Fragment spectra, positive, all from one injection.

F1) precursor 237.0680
133.0171 14
173.0479 8
191.0593 26 C13H7N2+ (loss of CH2O2)
191.0856 5
207.0557 4 C13H7N2O+ (loss of CH2O)
209.0691 43 C13H9N2O+ (loss of CO)
219.0542 46
219.1718 4
220.0600 4
237.0661 100 precursor
Call: C14H9N2O2+; most likely C14H8N2O2 as [M+H]+. No structure assigned. This scan alone may not settle the call. Estimated probability 0.74. Observed at 47 s.
Possible structures for C14H8N2O2 [M+H]+ (probability): 20% O=c1[nH]c2cc3c4c(cccc4c2[nH]c1=O)C=C3; 8% O=c1ccc2nc(O)cc3c4ccccc4n1c23; 6% O=c1cccc(C#CC#Cc2cccc(=O)[nH]2)[nH]1; 66% none of these

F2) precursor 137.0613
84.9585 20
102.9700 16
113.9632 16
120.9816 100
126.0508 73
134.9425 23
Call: Best ion formula, uncertain: C8H9O2+. This scan alone may not settle the call. Much of the strong signal is not assigned to this ion. Observed at 65 s.

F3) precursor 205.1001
101.0550 3
133.9809 5
134.0611 5 C8H8NO+ (loss of C3H5NO)
144.0828 4 C10H10N+ (loss of CH3NO2)
146.0587 13 C9H8NO+ (loss of C2H5NO)
170.0610 6 C11H8NO+ (loss of H2O + NH3)
175.9449 4
188.0708 100 C11H10NO2+ (loss of NH3)
189.0740 10
205.0976 16 precursor
Call: [M+H]+ of C11H12N2O2, probably Tryptophan, NC(Cc1c[nH]c2ccccc12)C(=O)O. Likely class: Indoles and derivatives. Estimated probability 0.81. Observed at 66 s.
Possible structures for C11H12N2O2 [M+H]+ (probability): 81% Tryptophan, NC(Cc1c[nH]c2ccccc12)C(=O)O; 19% none of these

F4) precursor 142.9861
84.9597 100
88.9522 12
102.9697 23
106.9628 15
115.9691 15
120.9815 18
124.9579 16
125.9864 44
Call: Reads as inorganic or metal-containing ion. Estimated probability 0.80. Observed at 71 s.

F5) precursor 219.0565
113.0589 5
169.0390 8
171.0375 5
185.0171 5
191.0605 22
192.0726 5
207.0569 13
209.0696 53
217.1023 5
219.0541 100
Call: Reads as metal adduct ion. Estimated probability 0.59. Observed at 65 s.

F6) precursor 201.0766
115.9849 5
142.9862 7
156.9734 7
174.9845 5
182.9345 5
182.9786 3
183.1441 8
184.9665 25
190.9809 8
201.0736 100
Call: Reads as inorganic or metal-containing ion. This scan alone may not settle the call. Estimated probability 0.78. Observed at 68 s.

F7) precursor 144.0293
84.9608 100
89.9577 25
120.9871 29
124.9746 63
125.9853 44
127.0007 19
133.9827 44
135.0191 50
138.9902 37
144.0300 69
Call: Reads as inorganic or metal-containing ion. Estimated probability 0.80. Observed at 59 s.

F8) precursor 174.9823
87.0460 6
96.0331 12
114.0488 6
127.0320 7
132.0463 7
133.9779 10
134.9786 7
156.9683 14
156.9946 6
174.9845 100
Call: Reads as inorganic or metal-containing ion. This scan alone may not settle the call. Estimated probability 0.78. Observed at 65 s.

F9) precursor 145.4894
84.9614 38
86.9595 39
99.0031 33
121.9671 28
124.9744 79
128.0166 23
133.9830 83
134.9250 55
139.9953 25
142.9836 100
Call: Reads as inorganic or metal-containing ion. This scan alone may not settle the call. Estimated probability 0.77. Observed at 69 s.

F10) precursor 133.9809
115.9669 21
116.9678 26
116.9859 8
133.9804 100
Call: Reads as inorganic or metal-containing ion. This scan alone may not settle the call. Estimated probability 0.75. Observed at 73 s.

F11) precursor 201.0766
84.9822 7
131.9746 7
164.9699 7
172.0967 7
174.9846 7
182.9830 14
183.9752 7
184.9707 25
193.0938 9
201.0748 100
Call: Reads as inorganic or metal-containing ion. This scan alone may not settle the call. Estimated probability 0.73. Observed at 60 s.

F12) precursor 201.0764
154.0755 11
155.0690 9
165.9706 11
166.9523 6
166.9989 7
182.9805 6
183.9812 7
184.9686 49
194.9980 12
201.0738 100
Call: Reads as inorganic or metal-containing ion. This scan alone may not settle the call. Estimated probability 0.78. Observed at 64 s.

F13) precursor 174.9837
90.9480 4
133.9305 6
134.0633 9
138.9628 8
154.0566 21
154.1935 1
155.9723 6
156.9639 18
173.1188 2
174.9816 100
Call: Reads as inorganic or metal-containing ion. This scan alone may not settle the call. Estimated probability 0.69. Observed at 72 s.

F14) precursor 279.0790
100.9917 8
125.9374 7
137.0120 7
207.0527 36
211.9611 7
219.0549 33
225.0662 9 C13H9N2O2+ (loss of C3H2O)
233.0681 36
237.0679 59 C14H9N2O2+ (loss of C2H2O)
251.0799 100 C15H11N2O2+ (loss of CO)
Call: Best ion formula, uncertain: C16H11N2O3+. This scan alone may not settle the call. Estimated probability 0.73. Observed at 58 s.

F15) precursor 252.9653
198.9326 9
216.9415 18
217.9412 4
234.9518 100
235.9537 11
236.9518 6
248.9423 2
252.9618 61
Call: Reads as inorganic or metal-containing ion. Estimated probability 0.80. Observed at 53 s.

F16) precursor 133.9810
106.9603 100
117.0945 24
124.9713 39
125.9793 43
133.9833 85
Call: Reads as inorganic or metal-containing ion. This scan alone may not settle the call. Estimated probability 0.70. Observed at 69 s.

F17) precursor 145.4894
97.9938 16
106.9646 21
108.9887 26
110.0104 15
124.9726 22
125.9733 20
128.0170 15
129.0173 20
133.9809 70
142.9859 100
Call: Reads as inorganic or metal-containing ion. Estimated probability 0.80. Observed at 68 s.

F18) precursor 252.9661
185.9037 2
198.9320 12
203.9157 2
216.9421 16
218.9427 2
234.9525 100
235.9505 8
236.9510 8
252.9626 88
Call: Reads as inorganic or metal-containing ion. Estimated probability 0.80. Observed at 56 s.

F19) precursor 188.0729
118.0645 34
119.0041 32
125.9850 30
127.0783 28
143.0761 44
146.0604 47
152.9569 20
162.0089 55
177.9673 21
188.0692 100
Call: Best ion formula, uncertain: C11H10NO2+. This scan alone may not settle the call. Much of the strong signal is not assigned to this ion. Observed at 68 s.

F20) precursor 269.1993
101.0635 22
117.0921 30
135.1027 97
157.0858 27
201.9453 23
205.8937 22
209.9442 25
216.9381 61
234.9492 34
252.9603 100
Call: Best ion formula, uncertain: C12H29O6+. This scan alone may not settle the call. Much of the strong signal is not assigned to this ion. Observed at 58 s.

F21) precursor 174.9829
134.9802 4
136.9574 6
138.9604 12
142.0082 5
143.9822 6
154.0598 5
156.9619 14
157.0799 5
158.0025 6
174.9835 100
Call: Reads as inorganic or metal-containing ion. This scan alone may not settle the call. Estimated probability 0.73. Observed at 70 s.

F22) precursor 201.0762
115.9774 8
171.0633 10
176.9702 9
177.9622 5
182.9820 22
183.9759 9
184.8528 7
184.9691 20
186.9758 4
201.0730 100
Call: Reads as inorganic or metal-containing ion. This scan alone may not settle the call. Estimated probability 0.78. Observed at 61 s.

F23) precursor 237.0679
151.0276 7
171.0373 3
173.0476 8
189.0436 5
191.0585 20 C13H7N2+ (loss of CH2O2)
207.0578 4 C13H7N2O+ (loss of CH2O)
209.0704 32 C13H9N2O+ (loss of CO)
219.0543 42
220.0579 4
237.0660 100 precursor
Call: C14H9N2O2+; most likely C14H8N2O2 as [M+H]+. No structure assigned. This scan alone may not settle the call. Estimated probability 0.77. Observed at 49 s.
Possible structures for C14H8N2O2 [M+H]+ (probability): 20% O=c1[nH]c2cc3c4c(cccc4c2[nH]c1=O)C=C3; 8% O=c1ccc2nc(O)cc3c4ccccc4n1c23; 6% O=c1cccc(C#CC#Cc2cccc(=O)[nH]2)[nH]1; 66% none of these

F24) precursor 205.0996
118.0666 9 C8H8N+ (loss of C3H5NO2)
132.0892 4
144.0786 7
146.0602 17 C9H8NO+ (loss of C2H5NO)
165.0308 5
168.0039 5
170.0692 5
176.0907 5
188.0708 100 C11H10NO2+ (loss of NH3)
189.0733 5
Call: [M+H]+ of C11H12N2O2, probably Tryptophan, NC(Cc1c[nH]c2ccccc12)C(=O)O. Estimated probability 0.81. Observed at 63 s.
Possible structures for C11H12N2O2 [M+H]+ (probability): 81% Tryptophan, NC(Cc1c[nH]c2ccccc12)C(=O)O; 19% none of these

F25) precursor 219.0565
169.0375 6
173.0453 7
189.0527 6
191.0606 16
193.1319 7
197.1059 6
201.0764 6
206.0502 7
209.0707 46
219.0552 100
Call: Probably not a sample metabolite as such: calcium adduct ion, CaC7H15O5+. This scan alone may not settle the call. Estimated probability 0.86. Observed at 67 s.

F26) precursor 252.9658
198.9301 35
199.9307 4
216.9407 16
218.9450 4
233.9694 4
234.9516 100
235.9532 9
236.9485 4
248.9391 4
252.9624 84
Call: Reads as inorganic or metal-containing ion. Estimated probability 0.80. Observed at 55 s.

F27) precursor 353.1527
171.0342 5
173.0495 5
191.0590 15 C13H7N2+
209.0710 15 C13H9N2O+
219.0548 54
237.0654 100 C14H9N2O2+
255.0484 4
307.1076 16 C18H15N2O3+ (loss of C2H6O)
307.1429 35 C19H19N2O2+ (loss of CH2O2)
353.1486 8 precursor
Call: Best ion formula, uncertain: C20H21N2O4+. Estimated probability 0.71. Observed at 51 s.

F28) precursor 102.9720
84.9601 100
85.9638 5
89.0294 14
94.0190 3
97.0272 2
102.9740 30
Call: Reads as inorganic or metal-containing ion. This scan alone may not settle the call. Estimated probability 0.74. Observed at 54 s.

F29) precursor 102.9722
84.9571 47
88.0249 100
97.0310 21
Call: Reads as inorganic or metal-containing ion. This scan alone may not settle the call. Estimated probability 0.78. Observed at 62 s.

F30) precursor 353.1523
173.0479 8
191.0594 20 C13H7N2+
209.0717 16 C13H9N2O+
219.0538 63
220.0566 5
237.0654 100 C14H9N2O2+
255.0489 7
273.0610 6
307.1119 13
307.1434 42 C19H19N2O2+ (loss of CH2O2)
Call: Best ion formula, uncertain: C20H21N2O4+. Estimated probability 0.71. Observed at 53 s.

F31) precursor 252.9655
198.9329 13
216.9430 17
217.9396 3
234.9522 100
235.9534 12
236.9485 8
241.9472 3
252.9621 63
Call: Reads as inorganic or metal-containing ion. Estimated probability 0.80. Observed at 54 s.

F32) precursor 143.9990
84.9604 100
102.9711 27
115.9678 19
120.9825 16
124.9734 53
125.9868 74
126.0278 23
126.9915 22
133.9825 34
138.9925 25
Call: Reads as inorganic or metal-containing ion. Estimated probability 0.80. Observed at 72 s.

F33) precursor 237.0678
115.0067 4
133.0200 5
173.0481 5
189.0444 5
191.0606 15 C13H7N2+ (loss of CH2O2)
207.0590 3
209.0706 13 C13H9N2O+ (loss of CO)
219.0558 42
220.0557 4
237.0654 100 precursor
Call: C14H9N2O2+; most likely C14H8N2O2 as [M+H]+. No structure assigned. This scan alone may not settle the call. Estimated probability 0.81. Observed at 48 s.
Possible structures for C14H8N2O2 [M+H]+ (probability): 22% O=c1[nH]c2cc3c4c(cccc4c2[nH]c1=O)C=C3; 9% O=c1ccc2nc(O)cc3c4ccccc4n1c23; 7% O=c1cccc(C#CC#Cc2cccc(=O)[nH]2)[nH]1; 62% none of these

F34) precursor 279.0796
189.0451 16
191.0586 15
207.0557 20 C13H7N2O+ (loss of C3H4O2)
219.0521 23
230.9364 14
233.0673 19
237.0654 20 C14H9N2O2+ (loss of C2H2O)
251.0816 74 C15H11N2O2+ (loss of CO)
252.0808 15
279.0755 100 precursor
Call: Best ion formula, uncertain: C16H11N2O3+. This scan alone may not settle the call. Estimated probability 0.74. Observed at 55 s.

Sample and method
Species: Homo sapiens
Instrument: maXis
Clinical group: healthy
Material: facial skin swab
Method: C18 reverse phase, ESI positive, maXis
Extract: ethanol-water 1:1
Title: Shiseido skin samples
Repository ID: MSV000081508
